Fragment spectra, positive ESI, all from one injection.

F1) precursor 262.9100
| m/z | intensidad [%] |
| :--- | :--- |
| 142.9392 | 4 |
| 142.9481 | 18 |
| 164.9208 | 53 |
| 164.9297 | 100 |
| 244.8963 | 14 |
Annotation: Likely inorganic or metal-containing ion. Eluted at 3.9 min.

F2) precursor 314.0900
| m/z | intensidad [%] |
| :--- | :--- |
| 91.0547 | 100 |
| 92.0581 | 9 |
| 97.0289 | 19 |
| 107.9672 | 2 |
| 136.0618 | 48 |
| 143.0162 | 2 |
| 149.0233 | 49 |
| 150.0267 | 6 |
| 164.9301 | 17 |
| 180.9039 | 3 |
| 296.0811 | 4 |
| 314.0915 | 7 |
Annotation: By mass alone: 136.0618 C5H6N5+, 97.0289 C5H5O2+, 91.0547 C7H7+. Possible markers: 136.0618 (protonated adenine), 91.0547 (benzyl or tropylium). Eluted at 3.7 min.

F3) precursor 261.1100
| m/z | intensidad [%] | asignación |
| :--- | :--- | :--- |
| 83.0222 | 21 |  |
| 172.0492 | 2 |  |
| 179.0702 | 25 | C10H11O3+ (C3H7NaO lost) |
| 201.0520 | 100 | C10H10NaO3+ (C3H8O lost) |
| 202.0554 | 4 |  |
| 218.0787 | 5 |  |
| 219.0627 | 3 |  |
| 233.0807 | 4 |  |
| 261.1099 | 35 | C13H18NaO4+ (precursor) |
Annotation: Likely formula C13H18O4 ([M+Na]+, ion C13H18NaO4+). Eluted at 3.4 min.

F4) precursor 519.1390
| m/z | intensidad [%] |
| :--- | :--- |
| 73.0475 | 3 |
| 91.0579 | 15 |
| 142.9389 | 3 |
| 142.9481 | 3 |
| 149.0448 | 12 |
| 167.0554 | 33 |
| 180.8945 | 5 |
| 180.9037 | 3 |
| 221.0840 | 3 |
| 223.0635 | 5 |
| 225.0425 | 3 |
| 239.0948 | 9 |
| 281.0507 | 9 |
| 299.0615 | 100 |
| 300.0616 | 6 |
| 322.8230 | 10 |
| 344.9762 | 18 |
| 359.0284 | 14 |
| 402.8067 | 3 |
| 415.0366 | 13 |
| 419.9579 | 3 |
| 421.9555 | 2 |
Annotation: Likely siloxane background ion. Eluted at 4.0 min.

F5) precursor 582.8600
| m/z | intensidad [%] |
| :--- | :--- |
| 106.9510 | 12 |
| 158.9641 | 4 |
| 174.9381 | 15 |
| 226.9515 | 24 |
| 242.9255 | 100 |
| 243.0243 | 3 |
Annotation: Likely inorganic or metal-containing ion. Eluted at 3.1 min.

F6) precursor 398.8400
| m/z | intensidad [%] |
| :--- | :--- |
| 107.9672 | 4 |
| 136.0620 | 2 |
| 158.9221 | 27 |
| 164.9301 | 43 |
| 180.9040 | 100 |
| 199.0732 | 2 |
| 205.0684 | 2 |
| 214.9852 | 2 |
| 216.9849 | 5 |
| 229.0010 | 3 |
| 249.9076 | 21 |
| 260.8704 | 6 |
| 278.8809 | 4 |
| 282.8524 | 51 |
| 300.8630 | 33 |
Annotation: Likely inorganic or metal-containing ion. Eluted at 3.7 min.

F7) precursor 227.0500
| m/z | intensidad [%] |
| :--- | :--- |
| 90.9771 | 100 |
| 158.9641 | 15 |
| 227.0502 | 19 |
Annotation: Formula candidates: C7H16O4PS+, score 0.11. Eluted at 3.0 min.

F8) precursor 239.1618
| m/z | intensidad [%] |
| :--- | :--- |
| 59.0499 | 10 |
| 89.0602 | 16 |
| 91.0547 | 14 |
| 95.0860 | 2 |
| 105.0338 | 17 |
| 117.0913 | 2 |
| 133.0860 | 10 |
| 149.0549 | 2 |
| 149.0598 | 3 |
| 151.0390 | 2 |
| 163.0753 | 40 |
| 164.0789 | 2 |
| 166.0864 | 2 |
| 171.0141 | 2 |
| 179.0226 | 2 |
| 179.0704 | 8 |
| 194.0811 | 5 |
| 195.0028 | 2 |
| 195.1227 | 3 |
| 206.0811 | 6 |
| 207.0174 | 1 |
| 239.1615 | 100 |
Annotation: Likely formula C12H24O3 ([M+Na]+, ion C12H24NaO3+). Eluted at 3.3 min.

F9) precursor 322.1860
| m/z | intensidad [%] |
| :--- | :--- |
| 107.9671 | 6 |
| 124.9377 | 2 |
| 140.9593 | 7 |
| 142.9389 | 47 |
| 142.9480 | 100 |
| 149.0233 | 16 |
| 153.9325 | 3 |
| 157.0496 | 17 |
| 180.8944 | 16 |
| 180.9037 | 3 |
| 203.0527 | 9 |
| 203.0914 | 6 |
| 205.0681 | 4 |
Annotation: Composition C14H28NO7+; not identified further. This scan alone may not settle the call. Some main peaks are unassigned, so the spectrum may be mixed. Eluted at 4.0 min.

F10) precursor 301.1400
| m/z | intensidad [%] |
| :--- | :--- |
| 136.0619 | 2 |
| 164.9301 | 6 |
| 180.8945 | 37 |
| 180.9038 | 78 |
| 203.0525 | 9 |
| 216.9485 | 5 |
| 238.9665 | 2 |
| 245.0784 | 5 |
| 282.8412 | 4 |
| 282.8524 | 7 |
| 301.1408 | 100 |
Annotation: Ion formula probably C16H22NaO4+. This scan alone may not settle the call. Eluted at 3.8 min.

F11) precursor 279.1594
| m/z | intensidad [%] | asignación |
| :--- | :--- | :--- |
| 57.0707 | 10 | C4H9+ |
| 96.9223 | 3 |  |
| 149.0234 | 100 | C8H5O3+ (C8H18O lost) |
| 150.0267 | 2 |  |
| 157.0497 | 3 |  |
| 158.0530 | 3 |  |
| 158.9221 | 4 |  |
| 167.0341 | 3 |  |
| 180.9041 | 18 |  |
Annotation: Likely formula C16H22O4 ([M+H]+, ion C16H23O4+). Class: Benzene and substituted derivatives. Eluted at 3.6 min.
Possible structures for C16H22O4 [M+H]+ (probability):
  Dibutyl phthalate, CCCCOC(=O)c1ccccc1C(=O)OCCCC: 0.30
  Diisobutyl phthalate, CC(C)COC(=O)c1ccccc1C(=O)OCC(C)C: 0.09
  other: 0.61

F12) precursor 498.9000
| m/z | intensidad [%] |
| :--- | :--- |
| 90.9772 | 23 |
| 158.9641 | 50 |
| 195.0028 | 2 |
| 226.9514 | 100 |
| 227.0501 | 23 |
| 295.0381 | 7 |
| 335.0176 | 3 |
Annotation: Reads as salt cluster ion (C7H3O10F6Na6+). Eluted at 3.0 min.

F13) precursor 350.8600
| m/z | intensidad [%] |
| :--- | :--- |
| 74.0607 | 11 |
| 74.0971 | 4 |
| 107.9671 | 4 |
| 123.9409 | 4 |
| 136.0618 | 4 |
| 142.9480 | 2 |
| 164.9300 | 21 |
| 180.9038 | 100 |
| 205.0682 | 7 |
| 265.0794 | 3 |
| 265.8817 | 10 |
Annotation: Likely inorganic or metal-containing ion. Eluted at 3.8 min.

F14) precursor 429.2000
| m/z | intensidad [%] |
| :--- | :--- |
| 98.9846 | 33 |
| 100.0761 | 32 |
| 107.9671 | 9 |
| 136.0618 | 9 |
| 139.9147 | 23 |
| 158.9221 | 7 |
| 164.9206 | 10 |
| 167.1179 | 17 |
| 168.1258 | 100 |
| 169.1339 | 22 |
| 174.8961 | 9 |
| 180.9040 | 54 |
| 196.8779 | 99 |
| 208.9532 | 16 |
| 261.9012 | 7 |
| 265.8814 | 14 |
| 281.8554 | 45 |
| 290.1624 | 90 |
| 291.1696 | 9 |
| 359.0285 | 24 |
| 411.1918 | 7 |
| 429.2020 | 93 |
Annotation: By mass alone: 169.1339 C9H17N2O+, 136.0618 C5H6N5+, 100.0761 C5H10NO+. Eluted at 3.9 min.

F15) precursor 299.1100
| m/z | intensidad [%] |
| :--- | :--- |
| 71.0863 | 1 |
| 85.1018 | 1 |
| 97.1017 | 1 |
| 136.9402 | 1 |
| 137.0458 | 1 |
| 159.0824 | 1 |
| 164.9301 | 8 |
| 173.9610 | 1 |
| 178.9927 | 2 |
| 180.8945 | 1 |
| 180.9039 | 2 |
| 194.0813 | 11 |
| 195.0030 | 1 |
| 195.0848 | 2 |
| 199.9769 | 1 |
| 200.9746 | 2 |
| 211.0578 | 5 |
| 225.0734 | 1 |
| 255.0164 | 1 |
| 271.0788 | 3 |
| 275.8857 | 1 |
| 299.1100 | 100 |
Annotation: Ion formula probably C12H20NaO7+. The call may need more than this one scan. Eluted at 3.9 min.

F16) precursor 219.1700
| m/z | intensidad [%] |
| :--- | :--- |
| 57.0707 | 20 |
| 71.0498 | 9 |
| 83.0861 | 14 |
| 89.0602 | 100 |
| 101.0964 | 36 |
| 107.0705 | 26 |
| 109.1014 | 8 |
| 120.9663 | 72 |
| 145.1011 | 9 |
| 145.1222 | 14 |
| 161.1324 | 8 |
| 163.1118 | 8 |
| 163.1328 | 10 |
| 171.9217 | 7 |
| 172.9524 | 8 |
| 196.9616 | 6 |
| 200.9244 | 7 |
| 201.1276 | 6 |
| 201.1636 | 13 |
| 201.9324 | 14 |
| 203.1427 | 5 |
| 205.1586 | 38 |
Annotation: By mass alone: 163.1328 C8H19O3+, 107.0705 C4H11O3+, 101.0964 C6H13O+, 89.0602 C4H9O2+, 83.0861 C6H11+, 71.0498 C4H7O+. Possible markers: 89.0602 (polyethylene glycol unit). Eluted at 4.0 min.

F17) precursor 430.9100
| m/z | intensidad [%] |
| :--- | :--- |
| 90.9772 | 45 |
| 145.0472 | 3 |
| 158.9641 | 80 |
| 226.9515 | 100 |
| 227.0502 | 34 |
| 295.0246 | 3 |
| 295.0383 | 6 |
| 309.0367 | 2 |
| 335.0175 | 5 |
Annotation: Likely inorganic or metal-containing ion. Eluted at 3.0 min.

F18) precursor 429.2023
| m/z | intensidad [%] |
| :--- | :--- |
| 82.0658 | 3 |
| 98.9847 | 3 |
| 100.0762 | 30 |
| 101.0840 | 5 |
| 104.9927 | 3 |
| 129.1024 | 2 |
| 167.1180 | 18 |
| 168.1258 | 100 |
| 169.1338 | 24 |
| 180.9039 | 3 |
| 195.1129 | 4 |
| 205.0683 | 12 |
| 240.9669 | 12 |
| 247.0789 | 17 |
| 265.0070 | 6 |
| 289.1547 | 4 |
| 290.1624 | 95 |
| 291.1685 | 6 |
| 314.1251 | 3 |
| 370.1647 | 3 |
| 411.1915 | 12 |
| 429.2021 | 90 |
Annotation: Formula candidates: C23H29N2O6+, score 0.82. The first would be C23H28N2O6 as [M+H]+. Assuming C23H29N2O6+: fragments: 411.1915 C23H27N2O5+, 289.1547 C16H21N2O3+, 195.1129 C10H15N2O2+, 169.1338 C9H17N2O+, 167.1180 C9H15N2O+, 100.0762 C5H10NO+. Eluted at 3.2 min.

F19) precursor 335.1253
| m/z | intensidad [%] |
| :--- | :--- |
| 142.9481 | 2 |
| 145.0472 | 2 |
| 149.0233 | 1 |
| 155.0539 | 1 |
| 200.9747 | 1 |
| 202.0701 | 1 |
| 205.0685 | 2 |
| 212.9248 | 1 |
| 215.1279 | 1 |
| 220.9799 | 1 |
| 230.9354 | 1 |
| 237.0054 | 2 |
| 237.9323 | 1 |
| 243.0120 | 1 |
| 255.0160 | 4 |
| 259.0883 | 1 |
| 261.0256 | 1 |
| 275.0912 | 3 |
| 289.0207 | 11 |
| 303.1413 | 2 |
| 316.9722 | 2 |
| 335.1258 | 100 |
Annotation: Composition C19H20NaO4+; not identified further. This ion alone may not settle the call. Eluted at 3.4 min.

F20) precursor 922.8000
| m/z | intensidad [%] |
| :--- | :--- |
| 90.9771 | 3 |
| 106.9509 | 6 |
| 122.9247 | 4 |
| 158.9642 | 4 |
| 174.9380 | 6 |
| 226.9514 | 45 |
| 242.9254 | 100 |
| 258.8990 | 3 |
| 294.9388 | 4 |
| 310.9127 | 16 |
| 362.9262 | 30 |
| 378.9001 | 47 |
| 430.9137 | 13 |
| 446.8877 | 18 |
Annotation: Reads as salt cluster ion (C13H9O22F6Na11K+). Eluted at 3.0 min.

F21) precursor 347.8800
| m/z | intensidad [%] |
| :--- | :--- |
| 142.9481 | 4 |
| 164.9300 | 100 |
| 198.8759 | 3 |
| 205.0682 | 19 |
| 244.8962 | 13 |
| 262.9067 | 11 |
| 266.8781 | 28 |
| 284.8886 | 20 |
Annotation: Likely inorganic or metal-containing ion. Eluted at 3.8 min.

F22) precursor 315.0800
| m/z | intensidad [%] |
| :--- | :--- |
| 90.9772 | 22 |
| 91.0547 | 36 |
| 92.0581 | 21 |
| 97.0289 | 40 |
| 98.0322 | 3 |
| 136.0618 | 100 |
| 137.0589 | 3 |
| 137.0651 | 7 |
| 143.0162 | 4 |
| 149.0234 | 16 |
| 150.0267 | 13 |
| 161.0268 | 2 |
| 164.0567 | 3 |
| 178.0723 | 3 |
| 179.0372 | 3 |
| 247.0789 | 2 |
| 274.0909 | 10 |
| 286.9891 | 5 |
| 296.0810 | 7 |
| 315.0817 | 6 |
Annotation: By mass alone: 149.0234 C8H5O3+, 136.0618 C5H6N5+, 97.0289 C5H5O2+, 91.0547 C7H7+. Possible markers: 149.0234 (phthalate), 136.0618 (protonated adenine), 91.0547 (benzyl or tropylium). Eluted at 3.0 min.

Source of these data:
Species: Aspergillus nidulans
MS platform: Q Exactive
Preparation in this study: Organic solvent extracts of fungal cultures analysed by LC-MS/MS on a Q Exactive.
Sample metadata: extract: organic solvent extract; strain: FGSC A4; genotype: rpdA knockdown
Study: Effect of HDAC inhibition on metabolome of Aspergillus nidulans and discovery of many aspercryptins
